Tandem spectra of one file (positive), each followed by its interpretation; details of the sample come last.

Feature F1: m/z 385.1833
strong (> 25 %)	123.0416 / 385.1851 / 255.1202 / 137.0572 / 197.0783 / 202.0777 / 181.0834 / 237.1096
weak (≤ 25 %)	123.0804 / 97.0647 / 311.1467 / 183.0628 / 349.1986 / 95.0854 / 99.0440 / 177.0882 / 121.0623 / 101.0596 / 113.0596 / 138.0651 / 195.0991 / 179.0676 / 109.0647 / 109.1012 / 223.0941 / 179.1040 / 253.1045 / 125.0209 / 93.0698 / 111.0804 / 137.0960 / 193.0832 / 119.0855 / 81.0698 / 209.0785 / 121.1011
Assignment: Best ion formula, uncertain: C17H30NaO8+. Estimated probability 0.62. Observed at 7.6 min.
Peak assignments: 385.1851: precursor | 311.1467: C14H24NaO6+ | 255.1202: C11H20NaO5+ | 253.1045: C11H18NaO5+ | 237.1096: C11H18NaO4+ | 223.0941: C10H16NaO4+ | 209.0785: C9H14NaO4+ | 197.0783: C8H14NaO4+ | 195.0991: C9H16NaO3+ | 193.0832: C9H14NaO3+ | 183.0628: C7H12NaO4+ | 181.0834: C8H14NaO3+ | 179.1040: C9H16NaO2+ | 179.0676: C8H12NaO3+ | 177.0882: C9H14NaO2+ | 137.0572: C6H10NaO2+ | 125.0209: C4H6NaO3+ | 123.0416: C5H8NaO2+ | 121.0623: C6H10NaO+ | 119.0855: C9H11+ | 113.0596: C6H9O2+ | 111.0804: C7H11O+ | 109.1012: C8H13+ | 109.0647: C7H9O+ | 101.0596: C5H9O2+ | 99.0440: C5H7O2+ | 97.0647: C6H9O+ | 95.0854: C7H11+ | 93.0698: C7H9+ | 81.0698: C6H9+

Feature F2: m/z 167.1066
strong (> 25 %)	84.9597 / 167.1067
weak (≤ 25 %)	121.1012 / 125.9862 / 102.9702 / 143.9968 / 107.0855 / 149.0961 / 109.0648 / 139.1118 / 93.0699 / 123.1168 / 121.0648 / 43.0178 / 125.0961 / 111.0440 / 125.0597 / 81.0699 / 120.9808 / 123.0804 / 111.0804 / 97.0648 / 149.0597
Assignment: Ion C10H15O2+, likely [M+H]+ of C10H14O2; structure open. Some main peaks are unassigned, so the spectrum may be mixed. Observed at 7.6 min.

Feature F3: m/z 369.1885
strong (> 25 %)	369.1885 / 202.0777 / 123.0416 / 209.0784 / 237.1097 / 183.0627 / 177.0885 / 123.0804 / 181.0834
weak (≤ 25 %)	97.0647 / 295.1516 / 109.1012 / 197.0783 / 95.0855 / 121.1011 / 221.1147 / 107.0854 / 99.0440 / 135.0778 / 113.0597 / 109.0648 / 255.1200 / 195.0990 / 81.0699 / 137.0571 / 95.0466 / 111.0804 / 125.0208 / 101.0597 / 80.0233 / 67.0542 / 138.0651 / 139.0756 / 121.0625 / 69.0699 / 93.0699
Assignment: Ion C17H30NaO7+, likely [M+Na]+ of C17H30O7; structure open. This scan alone may not settle the call. Estimated probability 0.76. Observed at 7.7 min.
Peak assignments: 369.1885: precursor | 295.1516: C14H24NaO5+ | 255.1200: C11H20NaO5+ | 237.1097: C11H18NaO4+ | 221.1147: C11H18NaO3+ | 209.0784: C9H14NaO4+ | 197.0783: C8H14NaO4+ | 195.0990: C9H16NaO3+ | 183.0627: C7H12NaO4+ | 181.0834: C8H14NaO3+ | 177.0885: C9H14NaO2+ | 139.0756: C8H11O2+ | 137.0571: C6H10NaO2+ | 135.0778: C7H12NaO+ | 125.0208: C4H6NaO3+ | 123.0416: C5H8NaO2+ | 121.0625: C6H10NaO+ | 113.0597: C6H9O2+ | 111.0804: C7H11O+ | 109.1012: C8H13+ | 109.0648: C7H9O+ | 107.0854: C8H11+ | 101.0597: C5H9O2+ | 99.0440: C5H7O2+ | 97.0647: C6H9O+ | 95.0855: C7H11+ | 95.0466: C4H8NaO+ | 93.0699: C7H9+ | 81.0699: C6H9+ | 69.0699: C5H9+ | 67.0542: C5H7+

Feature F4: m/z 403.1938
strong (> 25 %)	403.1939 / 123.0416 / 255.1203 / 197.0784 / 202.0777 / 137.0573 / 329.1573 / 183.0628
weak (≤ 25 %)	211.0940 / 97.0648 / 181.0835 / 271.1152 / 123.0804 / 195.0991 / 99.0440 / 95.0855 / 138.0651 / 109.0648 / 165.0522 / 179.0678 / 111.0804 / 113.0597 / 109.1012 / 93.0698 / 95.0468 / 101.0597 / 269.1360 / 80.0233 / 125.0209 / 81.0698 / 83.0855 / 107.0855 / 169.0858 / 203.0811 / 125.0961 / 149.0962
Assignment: Best ion formula, uncertain: C17H32NaO9+. Estimated probability 0.64. Observed at 7.7 min.
Peak assignments: 403.1939: precursor | 329.1573: C14H26NaO7+ | 271.1152: C11H20NaO6+ | 269.1360: C12H22NaO5+ | 255.1203: C11H20NaO5+ | 211.0940: C9H16NaO4+ | 197.0784: C8H14NaO4+ | 195.0991: C9H16NaO3+ | 183.0628: C7H12NaO4+ | 181.0835: C8H14NaO3+ | 179.0678: C8H12NaO3+ | 169.0858: C9H13O3+ | 165.0522: C7H10NaO3+ | 149.0962: C10H13O+ | 137.0573: C6H10NaO2+ | 125.0209: C4H6NaO3+ | 123.0416: C5H8NaO2+ | 113.0597: C6H9O2+ | 111.0804: C7H11O+ | 109.1012: C8H13+ | 109.0648: C7H9O+ | 107.0855: C8H11+ | 101.0597: C5H9O2+ | 99.0440: C5H7O2+ | 97.0648: C6H9O+ | 95.0855: C7H11+ | 95.0468: C4H8NaO+ | 93.0698: C7H9+ | 83.0855: C6H11+ | 81.0698: C6H9+

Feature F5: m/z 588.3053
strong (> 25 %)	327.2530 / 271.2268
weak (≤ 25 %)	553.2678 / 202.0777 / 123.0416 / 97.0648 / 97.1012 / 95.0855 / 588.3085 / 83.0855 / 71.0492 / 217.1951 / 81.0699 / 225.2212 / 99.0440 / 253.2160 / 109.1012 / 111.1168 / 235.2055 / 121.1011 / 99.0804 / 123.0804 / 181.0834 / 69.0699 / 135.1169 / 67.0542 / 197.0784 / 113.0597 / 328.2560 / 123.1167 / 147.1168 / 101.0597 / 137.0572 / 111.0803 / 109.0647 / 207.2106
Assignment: Best ion formula, uncertain: C25H50NO12S+. This ion alone may not settle the call. Estimated probability 0.69. Observed at 7.7 min.
Peak assignments: 588.3085: precursor | 553.2678: C25H45O11S+ | 327.2530: C19H35O4+ | 271.2268: C16H31O3+ | 253.2160: C16H29O2+ | 235.2055: C16H27O+ | 225.2212: C15H29O+ | 217.1951: C16H25+ | 135.1169: C10H15+ | 111.1168: C8H15+ | 109.1012: C8H13+ | 99.0804: C6H11O+ | 99.0440: C5H7O2+ | 97.1012: C7H13+ | 97.0648: C6H9O+ | 95.0855: C7H11+ | 83.0855: C6H11+ | 81.0699: C6H9+ | 71.0492: C4H7O+ | 69.0699: C5H9+ | 67.0542: C5H7+

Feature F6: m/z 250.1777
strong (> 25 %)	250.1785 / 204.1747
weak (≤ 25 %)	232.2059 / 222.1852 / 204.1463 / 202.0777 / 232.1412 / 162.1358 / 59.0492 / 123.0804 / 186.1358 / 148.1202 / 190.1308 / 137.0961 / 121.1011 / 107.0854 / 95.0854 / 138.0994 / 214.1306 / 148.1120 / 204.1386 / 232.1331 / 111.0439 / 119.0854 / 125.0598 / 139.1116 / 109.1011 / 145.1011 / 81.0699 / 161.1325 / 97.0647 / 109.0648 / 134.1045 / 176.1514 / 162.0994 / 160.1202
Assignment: Ion formula C13H25NNaO2+; adduct and structure open. This ion alone may not settle the call. Observed at 7.7 min.

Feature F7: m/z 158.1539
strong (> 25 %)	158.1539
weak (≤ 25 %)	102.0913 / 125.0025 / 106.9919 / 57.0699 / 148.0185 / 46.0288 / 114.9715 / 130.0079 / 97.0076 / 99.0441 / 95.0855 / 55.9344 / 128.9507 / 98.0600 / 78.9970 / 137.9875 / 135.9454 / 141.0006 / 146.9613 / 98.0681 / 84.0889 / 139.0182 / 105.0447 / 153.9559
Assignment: Ion formula C9H20NO+; adduct and structure open. This scan alone may not settle the call. Estimated probability 0.98. Observed at 7.7 min.
Peak assignments: 158.1539: precursor | 102.0913: C5H12NO+ | 95.0855: C7H11+ | 57.0699: C4H9+ | 46.0288: CH4NO+

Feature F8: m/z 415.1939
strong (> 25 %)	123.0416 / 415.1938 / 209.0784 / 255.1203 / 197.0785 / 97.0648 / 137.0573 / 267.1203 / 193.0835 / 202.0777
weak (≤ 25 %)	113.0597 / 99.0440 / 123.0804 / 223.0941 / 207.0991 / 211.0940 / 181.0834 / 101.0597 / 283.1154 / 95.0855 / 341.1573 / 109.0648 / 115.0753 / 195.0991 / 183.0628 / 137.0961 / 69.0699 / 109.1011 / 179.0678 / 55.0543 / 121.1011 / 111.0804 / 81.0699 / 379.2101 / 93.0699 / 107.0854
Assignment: Ion C18H32NaO9+, likely [M+Na]+ of C18H32O9; structure open. Estimated probability 0.78. Observed at 7.8 min.
Peak assignments: 415.1938: precursor | 341.1573: C15H26NaO7+ | 283.1154: C12H20NaO6+ | 267.1203: C12H20NaO5+ | 255.1203: C11H20NaO5+ | 223.0941: C10H16NaO4+ | 211.0940: C9H16NaO4+ | 209.0784: C9H14NaO4+ | 207.0991: C10H16NaO3+ | 197.0785: C8H14NaO4+ | 195.0991: C9H16NaO3+ | 193.0835: C9H14NaO3+ | 183.0628: C7H12NaO4+ | 181.0834: C8H14NaO3+ | 179.0678: C8H12NaO3+ | 137.0573: C6H10NaO2+ | 123.0416: C5H8NaO2+ | 115.0753: C6H11O2+ | 113.0597: C6H9O2+ | 111.0804: C7H11O+ | 109.1011: C8H13+ | 109.0648: C7H9O+ | 107.0854: C8H11+ | 101.0597: C5H9O2+ | 99.0440: C5H7O2+ | 97.0648: C6H9O+ | 95.0855: C7H11+ | 93.0699: C7H9+ | 81.0699: C6H9+ | 69.0699: C5H9+ | 55.0543: C4H7+

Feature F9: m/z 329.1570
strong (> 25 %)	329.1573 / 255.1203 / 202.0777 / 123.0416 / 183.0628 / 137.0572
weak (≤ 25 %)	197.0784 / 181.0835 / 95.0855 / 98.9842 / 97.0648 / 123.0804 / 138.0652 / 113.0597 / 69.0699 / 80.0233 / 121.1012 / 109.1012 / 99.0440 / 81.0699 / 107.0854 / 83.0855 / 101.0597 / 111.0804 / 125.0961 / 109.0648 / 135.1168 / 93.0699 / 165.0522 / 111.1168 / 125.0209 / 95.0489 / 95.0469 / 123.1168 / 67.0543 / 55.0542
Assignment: Ion C14H26NaO7+, likely [M+Na]+ of C14H26O7; structure open. Estimated probability 0.80. Observed at 7.8 min.
Peak assignments: 329.1573: precursor | 255.1203: C11H20NaO5+ | 197.0784: C8H14NaO4+ | 183.0628: C7H12NaO4+ | 181.0835: C8H14NaO3+ | 165.0522: C7H10NaO3+ | 137.0572: C6H10NaO2+ | 135.1168: C10H15+ | 125.0209: C4H6NaO3+ | 123.0416: C5H8NaO2+ | 113.0597: C6H9O2+ | 111.1168: C8H15+ | 111.0804: C7H11O+ | 109.1012: C8H13+ | 109.0648: C7H9O+ | 107.0854: C8H11+ | 101.0597: C5H9O2+ | 99.0440: C5H7O2+ | 97.0648: C6H9O+ | 95.0855: C7H11+ | 95.0489: C6H7O+ | 95.0469: C4H8NaO+ | 93.0699: C7H9+ | 83.0855: C6H11+ | 81.0699: C6H9+ | 69.0699: C5H9+ | 67.0543: C5H7+ | 55.0542: C4H7+

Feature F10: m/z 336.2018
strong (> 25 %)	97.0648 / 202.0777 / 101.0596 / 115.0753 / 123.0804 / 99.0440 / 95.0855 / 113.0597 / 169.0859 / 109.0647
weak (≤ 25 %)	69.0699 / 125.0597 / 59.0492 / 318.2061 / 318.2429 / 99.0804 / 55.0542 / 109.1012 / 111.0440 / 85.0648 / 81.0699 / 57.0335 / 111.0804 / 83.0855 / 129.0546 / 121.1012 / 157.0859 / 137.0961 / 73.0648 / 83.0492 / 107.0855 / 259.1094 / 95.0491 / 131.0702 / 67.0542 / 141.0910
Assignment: Ion C15H30NO7+, likely [M+NH4]+ of C15H26O7; structure open. Estimated probability 0.86. Observed at 7.8 min.
Peak assignments: 169.0859: C9H13O3+ | 157.0859: C8H13O3+ | 141.0910: C8H13O2+ | 131.0702: C6H11O3+ | 129.0546: C6H9O3+ | 125.0597: C7H9O2+ | 115.0753: C6H11O2+ | 113.0597: C6H9O2+ | 111.0804: C7H11O+ | 111.0440: C6H7O2+ | 109.1012: C8H13+ | 109.0647: C7H9O+ | 107.0855: C8H11+ | 101.0596: C5H9O2+ | 99.0804: C6H11O+ | 99.0440: C5H7O2+ | 97.0648: C6H9O+ | 95.0855: C7H11+ | 95.0491: C6H7O+ | 85.0648: C5H9O+ | 83.0855: C6H11+ | 83.0492: C5H7O+ | 81.0699: C6H9+ | 73.0648: C4H9O+ | 69.0699: C5H9+ | 67.0542: C5H7+ | 59.0492: C3H7O+ | 57.0335: C3H5O+ | 55.0542: C4H7+

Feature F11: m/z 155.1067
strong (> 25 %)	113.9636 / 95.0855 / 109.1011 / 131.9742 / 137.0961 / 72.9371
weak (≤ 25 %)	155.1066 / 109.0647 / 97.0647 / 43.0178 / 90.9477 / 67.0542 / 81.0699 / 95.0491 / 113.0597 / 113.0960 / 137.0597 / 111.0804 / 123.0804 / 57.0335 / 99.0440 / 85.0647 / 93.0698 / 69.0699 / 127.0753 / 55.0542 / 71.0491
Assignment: Ion C9H15O2+, likely [M+H]+ of C9H14O2; structure open. Estimated probability 0.82. Observed at 7.8 min.
Structure candidates for C9H14O2 [M+H]+, most likely first: 4-Oxo-2-nonenal, CCCCCC(=O)C=CC=O (0.10) | 5-pentyl-3H-furan-2-one, CCCCCC1=CCC(=O)O1 (0.10) | 2-propan-2-ylcyclohexane-1,4-dione, CC(C)C1CC(=O)CCC1=O (0.03) | not listed (0.77)
Peak assignments: 155.1066: precursor | 113.0960: C7H13O+ | 113.0597: C6H9O2+ | 111.0804: C7H11O+ | 109.1011: C8H13+ | 109.0647: C7H9O+ | 99.0440: C5H7O2+ | 97.0647: C6H9O+ | 95.0855: C7H11+ | 95.0491: C6H7O+ | 81.0699: C6H9+ | 67.0542: C5H7+ | 57.0335: C3H5O+ | 43.0178: C2H3O+

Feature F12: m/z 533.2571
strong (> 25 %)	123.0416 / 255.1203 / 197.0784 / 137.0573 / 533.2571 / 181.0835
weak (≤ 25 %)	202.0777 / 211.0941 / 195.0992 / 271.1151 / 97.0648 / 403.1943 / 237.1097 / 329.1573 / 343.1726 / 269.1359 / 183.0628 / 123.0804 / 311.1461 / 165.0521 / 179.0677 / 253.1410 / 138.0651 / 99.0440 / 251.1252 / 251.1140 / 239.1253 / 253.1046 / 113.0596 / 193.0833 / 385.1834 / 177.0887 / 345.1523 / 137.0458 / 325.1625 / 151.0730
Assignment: Low-mass fragments fit 137.0458 C5H5N4O+, 113.0596 C6H9O2+, 99.0440 C5H7O2+, 97.0648 C6H9O+. Tentative formulas, best first: C23H42NaO12+, score 0.47. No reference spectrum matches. Observed at 7.9 min.

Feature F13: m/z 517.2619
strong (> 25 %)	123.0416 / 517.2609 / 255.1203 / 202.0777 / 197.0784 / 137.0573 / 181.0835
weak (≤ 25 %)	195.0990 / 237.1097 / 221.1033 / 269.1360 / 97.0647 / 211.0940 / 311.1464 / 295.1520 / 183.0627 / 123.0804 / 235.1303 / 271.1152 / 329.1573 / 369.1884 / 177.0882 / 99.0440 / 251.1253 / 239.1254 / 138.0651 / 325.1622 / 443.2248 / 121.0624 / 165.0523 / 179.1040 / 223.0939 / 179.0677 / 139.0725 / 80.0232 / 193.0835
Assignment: Low-mass fragments fit 99.0440 C5H7O2+, 97.0647 C6H9O+. Tentative formulas, best first: C23H42NaO11+, score 0.17. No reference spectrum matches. Observed at 7.9 min.

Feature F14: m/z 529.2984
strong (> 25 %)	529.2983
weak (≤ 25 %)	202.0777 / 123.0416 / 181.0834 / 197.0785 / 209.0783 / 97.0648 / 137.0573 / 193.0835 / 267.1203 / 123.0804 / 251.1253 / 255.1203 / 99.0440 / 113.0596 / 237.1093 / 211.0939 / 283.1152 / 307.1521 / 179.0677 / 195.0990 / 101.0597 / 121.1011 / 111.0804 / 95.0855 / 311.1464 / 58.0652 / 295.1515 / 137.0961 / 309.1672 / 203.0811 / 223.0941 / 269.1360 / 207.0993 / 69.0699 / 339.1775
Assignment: Low-mass fragments fit 113.0596 C6H9O2+, 111.0804 C7H11O+, 101.0597 C5H9O2+, 99.0440 C5H7O2+, 97.0648 C6H9O+, 95.0855 C7H11+, 69.0699 C5H9+, 58.0652 C3H8N+. Formula: undetermined. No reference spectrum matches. Observed at 7.9 min.

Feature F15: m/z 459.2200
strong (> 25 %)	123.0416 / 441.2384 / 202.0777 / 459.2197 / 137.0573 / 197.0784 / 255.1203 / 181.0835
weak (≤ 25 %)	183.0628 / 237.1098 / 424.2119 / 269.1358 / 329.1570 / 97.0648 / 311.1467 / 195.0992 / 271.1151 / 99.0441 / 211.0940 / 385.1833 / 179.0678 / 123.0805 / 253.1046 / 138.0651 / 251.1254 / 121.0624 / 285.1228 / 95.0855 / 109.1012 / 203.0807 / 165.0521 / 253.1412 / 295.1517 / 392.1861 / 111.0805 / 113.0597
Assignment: Ion C20H36NaO10+, likely [M+Na]+ of C20H36O10; structure open. Estimated probability 0.74. Observed at 8.0 min.
Peak assignments: 459.2197: precursor | 385.1833: C17H30NaO8+ | 329.1570: C14H26NaO7+ | 311.1467: C14H24NaO6+ | 295.1517: C14H24NaO5+ | 271.1151: C11H20NaO6+ | 269.1358: C12H22NaO5+ | 255.1203: C11H20NaO5+ | 253.1412: C12H22NaO4+ | 253.1046: C11H18NaO5+ | 251.1254: C12H20NaO4+ | 237.1098: C11H18NaO4+ | 211.0940: C9H16NaO4+ | 197.0784: C8H14NaO4+ | 195.0992: C9H16NaO3+ | 183.0628: C7H12NaO4+ | 181.0835: C8H14NaO3+ | 179.0678: C8H12NaO3+ | 165.0521: C7H10NaO3+ | 137.0573: C6H10NaO2+ | 123.0416: C5H8NaO2+ | 121.0624: C6H10NaO+ | 113.0597: C6H9O2+ | 111.0805: C7H11O+ | 109.1012: C8H13+ | 99.0441: C5H7O2+ | 97.0648: C6H9O+ | 95.0855: C7H11+

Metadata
Source given for the study: environmental samples
Method: laboratory 19
Material: algae extract
Extract: PPL solid-phase extraction
Dataset: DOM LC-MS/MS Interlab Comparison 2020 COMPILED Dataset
